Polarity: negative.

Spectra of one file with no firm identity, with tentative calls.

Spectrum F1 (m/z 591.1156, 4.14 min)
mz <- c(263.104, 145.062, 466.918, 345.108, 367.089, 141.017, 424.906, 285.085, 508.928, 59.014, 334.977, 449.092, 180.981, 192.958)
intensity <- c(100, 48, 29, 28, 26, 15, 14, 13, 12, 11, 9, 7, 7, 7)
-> No confident match or formula.

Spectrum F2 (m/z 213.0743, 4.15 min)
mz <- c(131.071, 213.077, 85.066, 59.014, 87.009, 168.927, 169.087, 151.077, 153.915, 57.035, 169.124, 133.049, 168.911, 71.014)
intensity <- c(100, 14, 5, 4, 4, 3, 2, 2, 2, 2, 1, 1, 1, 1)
label <- c("C6H11O3- loss of C4H2O2", "C10H13O5- (precursor)", "C5H9O- loss of C5H4O4", NA, NA, NA, NA, NA, NA, NA, NA, NA, NA, NA)
-> Tentative composition C10H13O5-.

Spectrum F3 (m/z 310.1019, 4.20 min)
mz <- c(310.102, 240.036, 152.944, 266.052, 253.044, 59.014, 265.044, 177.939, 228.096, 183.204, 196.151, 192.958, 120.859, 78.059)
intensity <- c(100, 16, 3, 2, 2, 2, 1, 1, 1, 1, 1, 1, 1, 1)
label <- c("C17H16N3OS- (precursor)", "C13H8N2OS-•", NA, "C15H10N2OS-•", "C14H9N2OS- loss of C3H7N", NA, "C15H9N2OS- loss of C2H7N", NA, NA, NA, NA, NA, NA, NA)
-> Likely formula C17H17N3OS ([M-H]-, ion C17H16N3OS-).
Chance of each structure for C17H17N3OS [M-H]-: 6-piperazin-1-ylbenzo[b][1,4]benzothiazepin-2-ol, Oc1ccc2c(c1)Sc1ccccc1C(N1CCNCC1)=N2 35%; not listed 65%
